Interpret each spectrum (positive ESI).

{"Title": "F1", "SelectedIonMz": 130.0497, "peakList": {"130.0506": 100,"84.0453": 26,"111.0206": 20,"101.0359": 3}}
Likely formula C5H7NO3 ([M+H]+, ion C5H8NO3+). tR 2.1 min.
Chance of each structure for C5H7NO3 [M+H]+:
Pyroglutamic acid, O=C1CCC(C(=O)O)N1 (31%)
2-methylidene-1,3-oxazolidine-4-carboxylic acid, C=C1NC(C(=O)O)CO1 (3%)
not listed (66%)
Assigned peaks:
84.0453: C4H6NO+
130.0506: C5H8NO3+ precursor

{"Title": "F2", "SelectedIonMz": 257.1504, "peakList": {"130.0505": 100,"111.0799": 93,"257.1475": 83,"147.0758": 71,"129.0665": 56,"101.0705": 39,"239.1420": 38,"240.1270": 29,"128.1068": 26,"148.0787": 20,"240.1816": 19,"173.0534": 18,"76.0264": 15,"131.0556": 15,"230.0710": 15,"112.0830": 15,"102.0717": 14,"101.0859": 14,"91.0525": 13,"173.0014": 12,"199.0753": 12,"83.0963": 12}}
Likely formula C12H20N2O4 ([M+H]+, ion C12H21N2O4+). Likely class: Carboxylic acids and derivatives. A better scan would help confirm this. tR 2.1 min.
Assigned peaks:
101.0705: C4H9N2O+
111.0799: C7H11O+
128.1068: C7H14NO+
129.0665: C5H9N2O2+
130.0505: C5H8NO3+
147.0758: C5H11N2O3+
257.1475: C12H21N2O4+ precursor

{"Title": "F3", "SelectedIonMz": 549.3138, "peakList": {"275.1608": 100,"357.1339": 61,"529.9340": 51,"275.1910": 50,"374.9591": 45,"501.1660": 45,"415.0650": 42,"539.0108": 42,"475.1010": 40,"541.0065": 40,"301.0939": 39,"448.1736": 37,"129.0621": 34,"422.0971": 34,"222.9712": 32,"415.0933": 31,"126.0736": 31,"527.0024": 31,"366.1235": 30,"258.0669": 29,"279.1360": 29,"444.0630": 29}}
Composition C24H45N4O10+; not identified further. A better scan would help confirm this. Much of the strong signal is not assigned to this ion. tR 2.2 min.

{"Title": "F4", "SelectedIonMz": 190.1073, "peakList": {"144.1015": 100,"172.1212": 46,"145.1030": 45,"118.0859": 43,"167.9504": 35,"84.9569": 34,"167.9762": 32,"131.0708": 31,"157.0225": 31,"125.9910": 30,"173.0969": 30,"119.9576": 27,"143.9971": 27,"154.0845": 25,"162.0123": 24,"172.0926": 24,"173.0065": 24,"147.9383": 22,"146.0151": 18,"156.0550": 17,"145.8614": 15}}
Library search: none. Formula: undetermined. Precursor loses CH2O2 to 144.1015. By mass alone: 118.0859 C5H12NO2+. tR 2.2 min.

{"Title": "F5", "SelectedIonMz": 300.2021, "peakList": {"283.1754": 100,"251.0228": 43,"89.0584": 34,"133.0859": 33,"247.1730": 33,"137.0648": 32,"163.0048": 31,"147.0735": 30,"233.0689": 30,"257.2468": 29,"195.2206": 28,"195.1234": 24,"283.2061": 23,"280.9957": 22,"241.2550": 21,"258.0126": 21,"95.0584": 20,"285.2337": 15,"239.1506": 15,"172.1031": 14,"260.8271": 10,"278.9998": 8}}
Tentative composition C12H30NO7+. This ion alone may not settle the call. tR 2.2 min.

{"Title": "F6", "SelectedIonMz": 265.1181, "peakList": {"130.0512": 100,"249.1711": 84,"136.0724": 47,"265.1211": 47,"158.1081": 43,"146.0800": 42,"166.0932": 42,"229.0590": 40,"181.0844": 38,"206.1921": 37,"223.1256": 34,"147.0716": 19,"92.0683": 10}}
[M+H]+ of C13H16N2O4; a weak lead is Phenylacetylglutamine, NC(=O)CCC(NC(=O)Cc1ccccc1)C(=O)O or something close to it. tR 2.3 min.
Chance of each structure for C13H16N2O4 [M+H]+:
Phenylacetylglutamine, NC(=O)CCC(NC(=O)Cc1ccccc1)C(=O)O (43%)
not listed (57%)
Assigned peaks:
130.0512: C5H8NO3+
146.0800: C6H12NO3+
181.0844: C10H13O3+
265.1211: C13H17N2O4+ precursor

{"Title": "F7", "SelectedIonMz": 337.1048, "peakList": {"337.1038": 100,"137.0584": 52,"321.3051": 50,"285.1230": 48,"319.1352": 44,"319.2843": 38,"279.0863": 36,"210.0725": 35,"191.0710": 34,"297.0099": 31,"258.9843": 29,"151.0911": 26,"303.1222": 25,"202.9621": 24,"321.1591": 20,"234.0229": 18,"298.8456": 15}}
Tentative composition C18H18NaO5+. This ion alone may not settle the call. Much of the strong signal is not assigned to this ion. tR 2.3 min.

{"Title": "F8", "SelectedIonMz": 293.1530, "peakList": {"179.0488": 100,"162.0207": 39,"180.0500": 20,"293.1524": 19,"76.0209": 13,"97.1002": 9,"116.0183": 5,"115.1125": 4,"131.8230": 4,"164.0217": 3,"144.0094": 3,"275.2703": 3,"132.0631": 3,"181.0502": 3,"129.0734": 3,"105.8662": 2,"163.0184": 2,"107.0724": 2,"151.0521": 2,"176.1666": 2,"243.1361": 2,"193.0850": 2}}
Likely S-(1-hydroxy-3-methylhexan-3-yl)-cysteinylglycine, CCCC(C)(CCO)SCC(N)C(=O)NCC(=O)O or a close isomer (C12H24N2O4S, [M+H]+). Likely class: Carboxylic acids and derivatives. tR 2.3 min.
Chance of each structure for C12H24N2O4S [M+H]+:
S-(1-hydroxy-3-methylhexan-3-yl)-cysteinylglycine, CCCC(C)(CCO)SCC(N)C(=O)NCC(=O)O (71%)
not listed (29%)
Assigned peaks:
76.0209: C2H6NS+
97.1002: C7H13+
115.1125: C7H15O+
162.0207: C5H8NO3S+
179.0488: C5H11N2O3S+
293.1524: C12H25N2O4S+ precursor

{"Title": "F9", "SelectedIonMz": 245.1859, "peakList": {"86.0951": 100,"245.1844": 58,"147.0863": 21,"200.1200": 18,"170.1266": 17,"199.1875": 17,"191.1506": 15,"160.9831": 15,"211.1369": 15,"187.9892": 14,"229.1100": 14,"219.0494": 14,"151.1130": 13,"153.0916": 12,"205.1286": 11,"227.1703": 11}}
Tentative composition C12H25N2O3+. tR 2.3 min.

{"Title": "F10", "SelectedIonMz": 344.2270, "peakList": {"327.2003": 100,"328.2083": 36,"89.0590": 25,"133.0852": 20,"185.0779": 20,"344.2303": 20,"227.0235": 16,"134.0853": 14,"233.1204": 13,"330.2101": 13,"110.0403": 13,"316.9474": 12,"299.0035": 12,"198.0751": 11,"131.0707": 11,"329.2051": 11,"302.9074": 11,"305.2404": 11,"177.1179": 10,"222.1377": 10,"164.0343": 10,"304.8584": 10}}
Composition C14H34NO8+; not identified further. A better scan would help confirm this. tR 2.4 min.

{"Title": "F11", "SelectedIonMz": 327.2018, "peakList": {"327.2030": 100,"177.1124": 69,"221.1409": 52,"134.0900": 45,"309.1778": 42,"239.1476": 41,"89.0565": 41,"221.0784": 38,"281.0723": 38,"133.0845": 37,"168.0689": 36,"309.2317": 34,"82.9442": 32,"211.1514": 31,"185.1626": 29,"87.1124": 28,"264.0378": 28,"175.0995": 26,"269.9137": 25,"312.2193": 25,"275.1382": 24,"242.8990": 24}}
[M+H]+ of C14H30O8; best candidate, uncertain: heptaethylene glycol, OCCOCCOCCOCCOCCOCCOCCO. Much of the strong signal is not assigned to this ion. tR 2.4 min.

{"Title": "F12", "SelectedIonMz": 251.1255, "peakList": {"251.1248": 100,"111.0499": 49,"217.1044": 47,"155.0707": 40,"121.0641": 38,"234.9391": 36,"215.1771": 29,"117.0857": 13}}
Tentative composition C12H20NaO4+. A better scan would help confirm this. tR 2.4 min.

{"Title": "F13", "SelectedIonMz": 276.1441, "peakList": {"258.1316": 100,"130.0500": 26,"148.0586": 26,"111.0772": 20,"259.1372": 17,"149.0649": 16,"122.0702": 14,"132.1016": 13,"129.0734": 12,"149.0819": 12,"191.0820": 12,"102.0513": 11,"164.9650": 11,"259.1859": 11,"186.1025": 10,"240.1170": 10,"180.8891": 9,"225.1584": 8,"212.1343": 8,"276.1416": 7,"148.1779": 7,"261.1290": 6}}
Composition C12H22NO6+; not identified further. A better scan would help confirm this. tR 2.4 min.

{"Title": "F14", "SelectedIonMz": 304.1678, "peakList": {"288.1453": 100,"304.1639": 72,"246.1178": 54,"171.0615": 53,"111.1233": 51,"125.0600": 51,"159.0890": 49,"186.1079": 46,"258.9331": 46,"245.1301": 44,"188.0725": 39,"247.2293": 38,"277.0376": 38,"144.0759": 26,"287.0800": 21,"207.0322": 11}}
Tentative composition C16H22N3O3+. A better scan would help confirm this. tR 2.4 min.

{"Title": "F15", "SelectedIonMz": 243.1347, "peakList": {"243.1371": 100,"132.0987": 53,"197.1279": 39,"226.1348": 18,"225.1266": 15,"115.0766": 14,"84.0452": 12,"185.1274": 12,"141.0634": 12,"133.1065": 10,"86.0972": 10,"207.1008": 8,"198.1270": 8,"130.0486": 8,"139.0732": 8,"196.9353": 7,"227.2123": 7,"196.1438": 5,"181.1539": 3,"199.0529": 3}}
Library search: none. Formula: undetermined. Precursor loses CH2O2 to 197.1279. By mass alone: 115.0766 C6H11O2+, 86.0972 C5H12N+, 84.0452 C4H6NO+. Commonly read as 86.0972 (leucine or isoleucine immonium), 84.0452 (glutamate or glutamine fragment), though other structures fit. tR 2.5 min.

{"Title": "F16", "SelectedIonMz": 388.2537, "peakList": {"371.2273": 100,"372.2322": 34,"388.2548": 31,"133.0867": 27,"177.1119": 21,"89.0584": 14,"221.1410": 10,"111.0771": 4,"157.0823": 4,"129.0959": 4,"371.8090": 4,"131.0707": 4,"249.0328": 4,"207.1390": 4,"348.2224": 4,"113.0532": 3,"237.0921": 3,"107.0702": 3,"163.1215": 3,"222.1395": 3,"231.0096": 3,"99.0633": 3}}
[M+NH4]+ of C16H34O9, probably Octaethylene glycol, OCCOCCOCCOCCOCCOCCOCCOCCO. Likely class: Organooxygen compounds. tR 2.5 min.
Chance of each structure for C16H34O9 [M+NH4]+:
Octaethylene glycol, OCCOCCOCCOCCOCCOCCOCCOCCO (84%)
not listed (16%)
Assigned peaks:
89.0584: C4H9O2+ from *CCOCCO
133.0867: C6H13O3+ from *CCOCCOCCO
177.1119: C8H17O4+ from *CCOCCOCCOCCO
371.2273: C16H35O9+
388.2548: C16H38NO9+ precursor

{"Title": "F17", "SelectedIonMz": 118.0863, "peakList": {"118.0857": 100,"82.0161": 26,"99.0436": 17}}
Tentative composition C5H12NO2+. A better scan would help confirm this. tR 2.5 min.

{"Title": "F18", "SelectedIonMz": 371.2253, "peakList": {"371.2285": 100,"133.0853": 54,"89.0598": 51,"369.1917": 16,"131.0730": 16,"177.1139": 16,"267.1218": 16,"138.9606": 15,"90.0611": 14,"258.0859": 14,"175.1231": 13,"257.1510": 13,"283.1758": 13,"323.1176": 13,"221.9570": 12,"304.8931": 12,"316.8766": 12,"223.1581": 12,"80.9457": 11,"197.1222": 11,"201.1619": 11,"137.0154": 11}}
Composition C16H35O9+; not identified further. A better scan would help confirm this. tR 2.5 min.

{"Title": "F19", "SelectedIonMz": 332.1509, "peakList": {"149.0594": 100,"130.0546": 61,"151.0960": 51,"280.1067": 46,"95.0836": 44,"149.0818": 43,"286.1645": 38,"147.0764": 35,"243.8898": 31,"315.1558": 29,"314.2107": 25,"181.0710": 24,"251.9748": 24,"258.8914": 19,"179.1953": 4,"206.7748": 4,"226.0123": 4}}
Tentative composition C18H22NO5+. A better scan would help confirm this. Much of the strong signal is not assigned to this ion. tR 2.6 min.

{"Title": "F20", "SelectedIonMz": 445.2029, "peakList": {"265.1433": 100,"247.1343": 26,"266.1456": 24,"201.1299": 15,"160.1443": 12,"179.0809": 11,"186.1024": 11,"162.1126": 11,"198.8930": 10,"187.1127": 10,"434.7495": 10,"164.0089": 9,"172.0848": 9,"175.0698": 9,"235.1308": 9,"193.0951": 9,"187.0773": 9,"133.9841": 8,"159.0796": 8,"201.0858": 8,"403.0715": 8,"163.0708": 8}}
[M+H]+ of C21H32O10; a weak lead is dihydrophaseic acid 4-O-glucoside, CC(C=CC1(O)C2(C)COC1(C)CC(OC1OC(CO)C(O)C(O)C1O)C2)=CC(=O)O or something close to it. A better scan would help confirm this. tR 2.6 min.
Chance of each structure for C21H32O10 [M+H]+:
dihydrophaseic acid 4-O-glucoside, CC(C=CC1(O)C2(C)COC1(C)CC(OC1OC(CO)C(O)C(O)C1O)C2)=CC(=O)O (50%)
not listed (50%)
Assigned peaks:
159.0796: C11H11O+
187.1127: C13H15O+
235.1308: C14H19O3+
247.1343: C15H19O3+
265.1433: C15H21O4+

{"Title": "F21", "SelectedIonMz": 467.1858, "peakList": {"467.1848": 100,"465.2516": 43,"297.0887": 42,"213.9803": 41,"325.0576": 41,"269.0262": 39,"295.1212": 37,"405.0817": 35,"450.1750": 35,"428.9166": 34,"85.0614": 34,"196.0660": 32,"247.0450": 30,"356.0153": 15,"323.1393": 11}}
Tentative composition C21H32NaO10+. This ion alone may not settle the call. Much of the strong signal is not assigned to this ion. tR 2.6 min.

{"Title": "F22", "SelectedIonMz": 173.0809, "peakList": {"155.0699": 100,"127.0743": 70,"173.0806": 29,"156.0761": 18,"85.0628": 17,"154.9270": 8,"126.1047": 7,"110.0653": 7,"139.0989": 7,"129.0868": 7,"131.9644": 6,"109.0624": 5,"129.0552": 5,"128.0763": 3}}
Likely formula C8H12O4 ([M+H]+, ion C8H13O4+). A better scan would help confirm this. tR 2.6 min.
Chance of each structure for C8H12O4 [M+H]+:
2-(3,3-dimethyl-5-oxooxolan-2-yl)acetic acid, CC1(C)CC(=O)OC1CC(=O)O (12%)
7-methoxy-7-oxohept-4-enoic acid, COC(=O)CC=CCCC(=O)O (4%)
not listed (84%)
Assigned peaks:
127.0743: C7H11O2+
129.0552: C6H9O3+
155.0699: C8H11O3+
173.0806: C8H13O4+ precursor

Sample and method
Organism: Homo sapiens
Mass spectrometer: maXis
Study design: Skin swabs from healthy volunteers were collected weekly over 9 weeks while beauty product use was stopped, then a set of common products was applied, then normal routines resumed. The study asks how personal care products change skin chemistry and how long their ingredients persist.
Material: skin swab, Armpit
Time: week 0.5
Treatment: personal products before study
Clinical group: healthy
Method: C18 positive ESI, maXis Q-TOF
Project: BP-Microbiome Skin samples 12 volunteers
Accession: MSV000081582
